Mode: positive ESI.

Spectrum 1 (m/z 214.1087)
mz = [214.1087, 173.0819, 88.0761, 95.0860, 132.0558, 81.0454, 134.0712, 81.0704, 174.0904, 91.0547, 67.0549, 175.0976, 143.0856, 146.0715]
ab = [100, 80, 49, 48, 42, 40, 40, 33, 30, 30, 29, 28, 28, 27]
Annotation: Ion formula probably C11H12N5+. The call may need more than this one scan. (p = 0.68). It comes off at 5.1 min.
Assigned peaks: 67.0549 C5H7+ | 81.0454 C4H5N2+ | 81.0704 C6H9+ | 91.0547 C7H7+ | 132.0558 C7H6N3+ | 134.0712 C7H8N3+ | 146.0715 C8H8N3+ | 173.0819 C9H9N4+ | 174.0904 C9H10N4+• | 175.0976 C9H11N4+ | 214.1087 precursor

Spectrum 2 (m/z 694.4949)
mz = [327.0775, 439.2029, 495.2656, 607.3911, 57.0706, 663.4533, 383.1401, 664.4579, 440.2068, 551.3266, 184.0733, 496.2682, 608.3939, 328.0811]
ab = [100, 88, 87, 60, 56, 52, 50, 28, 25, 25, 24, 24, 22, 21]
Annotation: Small ions: 57.0706 C4H9+. It comes off at 5.1 min.

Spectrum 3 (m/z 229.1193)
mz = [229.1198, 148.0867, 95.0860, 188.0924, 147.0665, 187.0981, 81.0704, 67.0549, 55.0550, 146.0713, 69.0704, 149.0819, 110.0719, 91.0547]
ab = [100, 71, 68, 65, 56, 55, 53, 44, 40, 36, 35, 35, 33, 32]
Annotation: Ion formula probably C13H18NaO2+. This ion alone may not settle the call. (p = 0.69). It comes off at 5.1 min.
Assigned peaks: 55.0550 C4H7+ | 67.0549 C5H7+ | 69.0704 C5H9+ | 81.0704 C6H9+ | 91.0547 C7H7+ | 95.0860 C7H11+ | 229.1198 precursor

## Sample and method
Sample origin: Mus musculus
Acquired on: Q Exactive
Latitude and longitude as deposited: 35.19 N, 97.44 W
Extract: methanol-water (1:1)
Method: C8 column, positive mode, Q Exactive
Material: heart slices
Title: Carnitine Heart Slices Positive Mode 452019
